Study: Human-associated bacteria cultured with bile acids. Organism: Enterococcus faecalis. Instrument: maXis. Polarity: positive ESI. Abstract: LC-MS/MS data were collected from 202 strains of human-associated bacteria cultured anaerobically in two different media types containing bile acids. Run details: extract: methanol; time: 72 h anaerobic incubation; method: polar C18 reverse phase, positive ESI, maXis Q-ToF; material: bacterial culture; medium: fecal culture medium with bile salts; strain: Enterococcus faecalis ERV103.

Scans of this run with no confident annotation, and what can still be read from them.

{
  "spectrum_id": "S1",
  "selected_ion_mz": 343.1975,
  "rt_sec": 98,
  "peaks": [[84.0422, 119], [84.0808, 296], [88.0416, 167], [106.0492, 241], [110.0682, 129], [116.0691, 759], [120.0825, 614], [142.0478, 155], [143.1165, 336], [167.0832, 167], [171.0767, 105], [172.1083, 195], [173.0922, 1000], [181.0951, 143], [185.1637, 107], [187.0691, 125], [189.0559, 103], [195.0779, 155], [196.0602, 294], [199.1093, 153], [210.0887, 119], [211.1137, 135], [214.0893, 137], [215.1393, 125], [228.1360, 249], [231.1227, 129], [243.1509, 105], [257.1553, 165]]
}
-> Best ion formula, uncertain: C15H27N4O5+.
Peak formulas, by exact mass: 84.0808 C5H10N+ | 106.0492 C3H8NO3+ | 142.0478 C4H6N4O2+• | 171.0767 C7H11N2O3+ | 172.1083 C7H14N3O2+ | 173.0922 C7H13N2O3+ | 185.1637 C10H21N2O+ | 195.0779 C12H9N3+• | 196.0602 C9H10NO4+ | 199.1093 C12H13N3+• | 210.0887 C11H14O4+• | 215.1393 C10H19N2O3+
Possible structures for C15H26N4O5 [M+H]+ (probability): CC(N)C(=O)NC(C(=O)NCC(=O)N1CCCC1C(=O)O)C(C)C: 7% | CC(=O)NCCCCC(N)C(=O)NCC(=O)N1CCCC1C(=O)O (in silico): 4% | other: 89%

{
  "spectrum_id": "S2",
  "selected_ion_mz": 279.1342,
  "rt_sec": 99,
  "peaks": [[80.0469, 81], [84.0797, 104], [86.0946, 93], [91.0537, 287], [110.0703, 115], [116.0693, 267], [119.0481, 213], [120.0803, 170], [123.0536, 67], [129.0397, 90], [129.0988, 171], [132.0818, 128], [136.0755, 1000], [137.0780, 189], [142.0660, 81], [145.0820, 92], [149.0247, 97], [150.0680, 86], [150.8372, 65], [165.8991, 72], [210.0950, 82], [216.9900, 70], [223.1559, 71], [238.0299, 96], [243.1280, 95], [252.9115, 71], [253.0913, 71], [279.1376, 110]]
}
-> C14H19N2O4+; most likely C14H18N2O4 as [M+H]+. No structure assigned. Class: Carboxylic acids and derivatives.
Peak formulas, by exact mass: 91.0537 C7H7+ | 119.0481 C8H7O+ | 120.0803 C8H10N+ | 136.0755 C8H10NO+ | 142.0660 C10H8N+

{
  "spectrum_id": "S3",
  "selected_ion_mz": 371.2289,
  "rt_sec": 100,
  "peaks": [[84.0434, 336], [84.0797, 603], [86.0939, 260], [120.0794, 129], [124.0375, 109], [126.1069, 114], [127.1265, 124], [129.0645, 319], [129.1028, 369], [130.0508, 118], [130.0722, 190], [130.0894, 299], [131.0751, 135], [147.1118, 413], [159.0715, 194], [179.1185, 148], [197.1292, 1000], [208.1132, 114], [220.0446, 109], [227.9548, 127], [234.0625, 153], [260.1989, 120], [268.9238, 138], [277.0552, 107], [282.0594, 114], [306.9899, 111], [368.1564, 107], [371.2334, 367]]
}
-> Ion formula C17H31N4O5+; adduct and structure open.

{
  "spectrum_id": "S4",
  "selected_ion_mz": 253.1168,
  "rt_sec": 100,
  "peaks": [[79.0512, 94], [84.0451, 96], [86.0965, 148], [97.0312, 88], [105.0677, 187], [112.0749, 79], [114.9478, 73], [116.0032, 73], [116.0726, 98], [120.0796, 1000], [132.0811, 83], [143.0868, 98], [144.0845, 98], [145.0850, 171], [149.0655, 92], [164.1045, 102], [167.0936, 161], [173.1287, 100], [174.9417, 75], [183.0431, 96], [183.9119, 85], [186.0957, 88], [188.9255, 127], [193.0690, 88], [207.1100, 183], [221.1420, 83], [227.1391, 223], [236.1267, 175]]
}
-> Ion formula C12H17N2O4+; adduct and structure open. This scan alone may not settle the call.

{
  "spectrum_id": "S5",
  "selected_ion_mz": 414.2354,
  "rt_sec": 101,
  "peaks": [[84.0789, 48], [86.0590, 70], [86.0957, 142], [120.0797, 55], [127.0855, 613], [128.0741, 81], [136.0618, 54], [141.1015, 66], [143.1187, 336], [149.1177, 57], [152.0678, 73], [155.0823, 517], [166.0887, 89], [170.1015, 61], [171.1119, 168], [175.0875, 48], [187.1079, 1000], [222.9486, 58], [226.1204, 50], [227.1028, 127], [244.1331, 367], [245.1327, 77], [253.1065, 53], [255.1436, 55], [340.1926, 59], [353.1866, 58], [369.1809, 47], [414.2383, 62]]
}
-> [M+H]+ of C18H31N5O6; a weak lead is CC(N)C(=O)NC(C(=O)NCC(=O)N1CCCC1C(=O)NC(C)C(=O)O)C(C)C or something close to it. Class: Polypeptides.
Peak formulas, by exact mass: 86.0957 C5H12N+ | 136.0618 C5H6N5+ | 141.1015 C7H13N2O+ | 143.1187 C7H15N2O+ | 149.1177 C7H17O3+ | 155.0823 C7H11N2O2+ | 171.1119 C8H15N2O2+ | 175.0875 C10H11N2O+ | 187.1079 C8H15N2O3+ | 227.1028 C10H15N2O4+ | 244.1331 C15H18NO2+ | 253.1065 C13H17O5+ | 255.1436 C11H19N4O3+ | 414.2383 precursor
Possible structures for C18H31N5O6 [M+H]+ (probability): CC(N)C(=O)NC(C(=O)NCC(=O)N1CCCC1C(=O)NC(C)C(=O)O)C(C)C: 69% | other: 31%

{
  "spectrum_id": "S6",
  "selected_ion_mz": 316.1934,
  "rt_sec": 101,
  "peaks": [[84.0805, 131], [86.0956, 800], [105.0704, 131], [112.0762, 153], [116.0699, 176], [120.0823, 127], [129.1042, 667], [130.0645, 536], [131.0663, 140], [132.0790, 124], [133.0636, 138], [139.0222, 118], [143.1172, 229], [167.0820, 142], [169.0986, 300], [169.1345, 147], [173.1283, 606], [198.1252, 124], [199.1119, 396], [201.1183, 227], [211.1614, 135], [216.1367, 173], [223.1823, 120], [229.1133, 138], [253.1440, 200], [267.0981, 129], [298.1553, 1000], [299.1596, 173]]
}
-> By mass alone: 116.0699 C5H10NO2+, 112.0762 C6H10NO+, 105.0704 C8H9+, 86.0956 C5H12N+, 84.0805 C5H10N+. Commonly read as 86.0956 (leucine or isoleucine immonium), though other structures fit.

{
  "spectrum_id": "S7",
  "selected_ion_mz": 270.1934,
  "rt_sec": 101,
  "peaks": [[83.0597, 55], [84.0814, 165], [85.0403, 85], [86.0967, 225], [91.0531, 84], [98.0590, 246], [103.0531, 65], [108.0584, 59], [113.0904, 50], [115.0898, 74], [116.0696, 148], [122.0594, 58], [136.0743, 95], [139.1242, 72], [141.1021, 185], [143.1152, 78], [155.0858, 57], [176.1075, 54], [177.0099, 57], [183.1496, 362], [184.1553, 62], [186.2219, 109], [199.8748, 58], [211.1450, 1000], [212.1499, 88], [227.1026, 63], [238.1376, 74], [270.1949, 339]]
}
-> Best ion formula, uncertain: C12H24N5O2+. This scan alone may not settle the call.
Peak formulas, by exact mass: 83.0597 C4H7N2+ | 84.0814 C5H10N+ | 85.0403 C3H5N2O+ | 86.0967 C5H12N+ | 122.0594 C7H8NO+ | 141.1021 C7H13N2O+ | 183.1496 C10H19N2O+ (loss of C2H5N3O) | 211.1450 C11H19N2O2+ (loss of CH5N3) | 270.1949 precursor
Possible structures for C12H23N5O2 [M+H]+ (probability): cyclo(L-Leu-Arg), CC(C)CC1NC(=O)C(CCCNC(=N)N)NC1=O: 25% | CCC(C)C1NC(=O)C(CCCNC(=N)N)NC1=O (in silico): 4% | other: 71%

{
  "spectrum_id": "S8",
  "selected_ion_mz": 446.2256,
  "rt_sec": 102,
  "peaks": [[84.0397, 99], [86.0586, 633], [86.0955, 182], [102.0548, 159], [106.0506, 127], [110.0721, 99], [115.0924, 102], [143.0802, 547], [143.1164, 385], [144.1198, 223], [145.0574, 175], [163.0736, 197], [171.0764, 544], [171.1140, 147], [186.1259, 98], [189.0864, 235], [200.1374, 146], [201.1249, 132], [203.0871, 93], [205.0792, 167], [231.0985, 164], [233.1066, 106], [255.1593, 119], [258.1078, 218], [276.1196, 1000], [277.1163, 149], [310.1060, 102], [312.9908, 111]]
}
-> C18H32N5O8+; most likely C18H31N5O8 as [M+H]+. No structure assigned. This scan alone may not settle the call.
Peak formulas, by exact mass: 86.0955 C5H12N+ | 102.0548 C4H8NO2+ | 106.0506 C3H8NO3+ | 110.0721 C5H8N3+ | 163.0736 C8H9N3O+• | 171.0764 C7H11N2O3+ | 189.0864 C7H13N2O4+ | 201.1249 C12H15N3+• | 231.0985 C9H15N2O5+ | 233.1066 C16H13N2+ | 258.1078 C10H16N3O5+ | 276.1196 C10H18N3O6+ | 310.1060 C15H18O7+•
Possible structures for C18H31N5O8 [M+H]+ (probability): CC(C)CC(NC(=O)CN)C(=O)N1CC(O)CC1C(=O)NCC(=O)NC(CO)C(=O)O (in silico): 7% | CCC(C)C(NC(=O)CN)C(=O)N1CC(O)CC1C(=O)NCC(=O)NC(CO)C(=O)O (in silico): 3% | other: 90%

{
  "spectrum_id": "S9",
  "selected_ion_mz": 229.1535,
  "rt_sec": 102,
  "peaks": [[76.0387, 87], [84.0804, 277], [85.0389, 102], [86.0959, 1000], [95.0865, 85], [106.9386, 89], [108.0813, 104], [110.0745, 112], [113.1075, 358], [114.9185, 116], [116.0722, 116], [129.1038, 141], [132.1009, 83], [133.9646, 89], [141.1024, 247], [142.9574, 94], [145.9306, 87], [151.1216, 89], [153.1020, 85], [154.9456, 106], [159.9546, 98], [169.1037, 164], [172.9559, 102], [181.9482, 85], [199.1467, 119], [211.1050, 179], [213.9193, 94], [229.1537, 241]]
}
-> C11H21N2O3+; most likely C11H20N2O3 as [M+H]+. No structure assigned. This scan alone may not settle the call.
Peak formulas, by exact mass: 76.0387 C2H6NO2+ | 84.0804 C5H10N+ | 85.0389 C3H5N2O+ | 86.0959 C5H12N+ | 108.0813 C7H10N+ | 113.1075 C6H13N2+ | 141.1024 C7H13N2O+ (loss of C4H8O2) | 153.1020 C8H13N2O+ (loss of C3H8O2) | 229.1537 precursor

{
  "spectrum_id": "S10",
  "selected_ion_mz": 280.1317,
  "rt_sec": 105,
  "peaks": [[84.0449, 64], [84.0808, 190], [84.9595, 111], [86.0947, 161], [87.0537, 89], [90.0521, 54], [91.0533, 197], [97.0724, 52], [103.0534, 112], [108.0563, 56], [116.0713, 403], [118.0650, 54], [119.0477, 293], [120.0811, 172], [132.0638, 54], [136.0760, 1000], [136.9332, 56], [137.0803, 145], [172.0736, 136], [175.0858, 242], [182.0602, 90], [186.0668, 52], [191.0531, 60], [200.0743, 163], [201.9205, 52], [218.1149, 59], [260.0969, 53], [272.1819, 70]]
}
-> C18H18NO2+; most likely C18H17NO2 as [M+H]+. No structure assigned. This scan alone may not settle the call.
Peak formulas, by exact mass: 84.0449 C4H6NO+ | 84.0808 C5H10N+ | 91.0533 C7H7+ | 103.0534 C8H7+ | 116.0713 C5H10NO2+ | 118.0650 C8H8N+ | 120.0811 C8H10N+ | 136.0760 C8H10NO+ | 182.0602 C12H8NO+ (loss of C6H10O)

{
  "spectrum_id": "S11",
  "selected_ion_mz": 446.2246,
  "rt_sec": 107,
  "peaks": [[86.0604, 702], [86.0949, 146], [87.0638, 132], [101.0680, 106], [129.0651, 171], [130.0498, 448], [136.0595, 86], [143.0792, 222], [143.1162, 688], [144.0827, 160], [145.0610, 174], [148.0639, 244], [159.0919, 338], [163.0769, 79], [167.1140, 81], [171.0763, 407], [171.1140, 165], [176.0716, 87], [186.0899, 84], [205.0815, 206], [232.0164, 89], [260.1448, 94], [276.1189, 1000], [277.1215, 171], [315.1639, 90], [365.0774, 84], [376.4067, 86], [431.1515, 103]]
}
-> Best ion formula, uncertain: C18H32N5O8+.
Peak formulas, by exact mass: 86.0604 C4H8NO+ | 129.0651 C5H9N2O2+ | 130.0498 C5H8NO3+ | 145.0610 C5H9N2O3+ | 148.0639 C8H8N2O+• | 159.0919 C10H11N2+ | 167.1140 C4H15N4O3+ | 171.0763 C7H11N2O3+ | 176.0716 C10H10NO2+ | 205.0815 C7H13N2O5+ | 276.1189 C10H18N3O6+

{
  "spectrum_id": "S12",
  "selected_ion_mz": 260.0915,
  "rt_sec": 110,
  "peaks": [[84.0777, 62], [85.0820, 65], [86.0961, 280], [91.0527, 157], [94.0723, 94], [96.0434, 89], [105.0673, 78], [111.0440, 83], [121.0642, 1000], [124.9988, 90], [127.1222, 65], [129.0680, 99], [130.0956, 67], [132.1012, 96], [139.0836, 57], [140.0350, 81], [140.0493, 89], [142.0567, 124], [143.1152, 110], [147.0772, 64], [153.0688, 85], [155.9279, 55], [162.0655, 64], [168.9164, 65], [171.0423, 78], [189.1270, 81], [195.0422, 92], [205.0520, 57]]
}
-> Best ion formula, uncertain: C14H14NO4+.
Peak formulas, by exact mass: 96.0434 C5H6NO+ | 111.0440 C6H7O2+ | 121.0642 C8H9O+ | 140.0350 C6H6NO3+ | 140.0493 C10H6N+

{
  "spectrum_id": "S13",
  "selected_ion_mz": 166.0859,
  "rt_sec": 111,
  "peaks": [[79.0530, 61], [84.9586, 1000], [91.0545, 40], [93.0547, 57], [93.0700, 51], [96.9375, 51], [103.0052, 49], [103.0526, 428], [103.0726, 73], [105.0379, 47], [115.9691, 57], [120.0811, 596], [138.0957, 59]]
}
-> Ion formula C9H12NO2+; adduct and structure open. This scan alone may not settle the call. Some main peaks are unassigned, so the spectrum may be mixed.

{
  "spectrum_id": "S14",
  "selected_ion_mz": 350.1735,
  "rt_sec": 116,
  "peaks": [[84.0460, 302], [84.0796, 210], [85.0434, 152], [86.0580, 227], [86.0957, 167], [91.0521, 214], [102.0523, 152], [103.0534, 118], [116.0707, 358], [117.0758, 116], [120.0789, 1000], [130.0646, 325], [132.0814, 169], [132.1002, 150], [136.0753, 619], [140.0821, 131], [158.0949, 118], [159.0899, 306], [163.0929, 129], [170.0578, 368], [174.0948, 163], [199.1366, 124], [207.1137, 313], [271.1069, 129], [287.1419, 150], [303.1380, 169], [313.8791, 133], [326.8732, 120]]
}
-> C17H24N3O5+; most likely C17H23N3O5 as [M+H]+. No structure assigned. This scan alone may not settle the call.
Peak formulas, by exact mass: 86.0957 C5H12N+ | 103.0534 C8H7+ | 116.0707 C5H10NO2+ | 130.0646 C9H8N+ | 132.0814 C9H10N+ | 136.0753 C8H10NO+ | 140.0821 C6H10N3O+ | 170.0578 C8H10O4+• | 199.1366 C14H17N+• | 207.1137 C11H15N2O2+ | 271.1069 C15H15N2O3+ (loss of C2H9NO2)
Possible structures for C17H23N3O5 [M+H]+ (probability): Tyr-Ala-Pro, CC(NC(=O)C(N)Cc1ccc(O)cc1)C(=O)N1CCCC1C(=O)O: 33% | Ala-Tyr-Pro, CC(N)C(=O)NC(Cc1ccc(O)cc1)C(=O)N1CCCC1C(=O)O: 8% | other: 59%

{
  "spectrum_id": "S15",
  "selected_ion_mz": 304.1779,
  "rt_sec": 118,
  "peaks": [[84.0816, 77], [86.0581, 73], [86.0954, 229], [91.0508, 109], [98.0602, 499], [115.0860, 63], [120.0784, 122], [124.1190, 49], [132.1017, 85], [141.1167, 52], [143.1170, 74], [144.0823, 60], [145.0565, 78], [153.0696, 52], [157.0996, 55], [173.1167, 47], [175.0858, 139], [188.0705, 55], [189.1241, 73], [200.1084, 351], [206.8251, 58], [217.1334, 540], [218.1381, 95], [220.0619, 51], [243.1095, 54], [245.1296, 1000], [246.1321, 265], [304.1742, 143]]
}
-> [M+H]+ of C15H21N5O2; probably N=C(N)NCCCC1NC(=O)C(Cc2ccccc2)NC1=O or a near isomer. Class: Carboxylic acids and derivatives.
Peak formulas, by exact mass: 84.0816 C5H10N+ | 86.0954 C5H12N+ | 91.0508 C2H7N2O2+ | 98.0602 C5H8NO+ | 115.0860 C5H11N2O+ | 132.1017 C6H14NO2+ | 143.1170 C7H15N2O+ | 153.0696 C12H9+ | 175.0858 C10H11N2O+ | 188.0705 C11H10NO2+ | 217.1334 C13H17N2O+ (loss of C2H5N3O) | 245.1296 C14H17N2O2+ (loss of CH5N3) | 304.1742 precursor
Possible structures for C15H21N5O2 [M+H]+ (probability): N=C(N)NCCCC1NC(=O)C(Cc2ccccc2)NC1=O: 73% | other: 27%

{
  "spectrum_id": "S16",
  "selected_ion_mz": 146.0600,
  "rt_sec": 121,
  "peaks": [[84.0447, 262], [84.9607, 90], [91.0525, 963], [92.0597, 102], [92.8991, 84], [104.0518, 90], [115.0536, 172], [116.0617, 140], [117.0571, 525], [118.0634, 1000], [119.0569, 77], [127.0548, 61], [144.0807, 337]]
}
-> Ion formula C9H8NO+; adduct and structure open. This scan alone may not settle the call.

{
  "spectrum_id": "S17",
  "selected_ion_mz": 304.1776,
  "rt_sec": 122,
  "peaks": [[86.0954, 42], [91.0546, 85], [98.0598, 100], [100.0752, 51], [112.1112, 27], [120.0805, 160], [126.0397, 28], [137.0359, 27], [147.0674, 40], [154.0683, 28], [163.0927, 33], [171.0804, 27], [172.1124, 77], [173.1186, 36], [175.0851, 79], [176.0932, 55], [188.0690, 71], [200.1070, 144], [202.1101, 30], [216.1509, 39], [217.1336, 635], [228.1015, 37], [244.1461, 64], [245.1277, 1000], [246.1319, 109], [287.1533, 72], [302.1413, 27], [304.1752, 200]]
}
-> [M+H]+ of C15H21N5O2; probably N=C(N)NCCCC1NC(=O)C(Cc2ccccc2)NC1=O or a near isomer. Class: Carboxylic acids and derivatives.
Peak formulas, by exact mass: 91.0546 C7H7+ | 98.0598 C5H8NO+ | 100.0752 C5H10NO+ | 120.0805 C8H10N+ | 172.1124 C12H14N+ | 176.0932 C8H10N5+ | 200.1070 C13H14NO+ | 217.1336 C13H17N2O+ (loss of C2H5N3O) | 245.1277 C14H17N2O2+ (loss of CH5N3) | 304.1752 precursor
Possible structures for C15H21N5O2 [M+H]+ (probability): N=C(N)NCCCC1NC(=O)C(Cc2ccccc2)NC1=O: 72% | other: 28%

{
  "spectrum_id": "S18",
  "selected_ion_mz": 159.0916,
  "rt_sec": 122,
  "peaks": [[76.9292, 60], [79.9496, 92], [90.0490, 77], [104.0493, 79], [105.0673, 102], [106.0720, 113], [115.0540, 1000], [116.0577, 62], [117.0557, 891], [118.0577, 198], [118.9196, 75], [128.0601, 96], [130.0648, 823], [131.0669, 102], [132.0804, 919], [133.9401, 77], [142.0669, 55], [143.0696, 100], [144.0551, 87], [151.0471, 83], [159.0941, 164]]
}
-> C10H11N2+; most likely C10H10N2 as [M+H]+. No structure assigned. Class: Indoles and derivatives. This scan alone may not settle the call.
Peak formulas, by exact mass: 104.0493 C7H6N+ (loss of C3H5N) | 115.0540 C9H7+ (loss of CH4N2) | 130.0648 C9H8N+ (loss of CH3N) | 132.0804 C9H10N+ (loss of HCN)
Possible structures for C10H10N2 [M+H]+ (probability): 1,2,3,4-tetrahydropyrrolo[2,3-b]indole, c1ccc2c3c([nH]c2c1)NCC3: 35% | 3-(aziridin-2-yl)-1H-indole, c1ccc2c(C3CN3)c[nH]c2c1: 13% | 2-(1H-indol-3-yl)ethanimine, N=CCc1c[nH]c2ccccc12: 7% | other: 45%

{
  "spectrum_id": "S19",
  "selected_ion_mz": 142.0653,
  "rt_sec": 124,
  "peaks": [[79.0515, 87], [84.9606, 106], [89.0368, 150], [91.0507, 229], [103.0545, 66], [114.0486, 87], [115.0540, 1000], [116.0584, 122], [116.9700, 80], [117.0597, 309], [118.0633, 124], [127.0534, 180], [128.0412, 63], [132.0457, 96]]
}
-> Best ion formula, uncertain: C10H8N+. This scan alone may not settle the call.
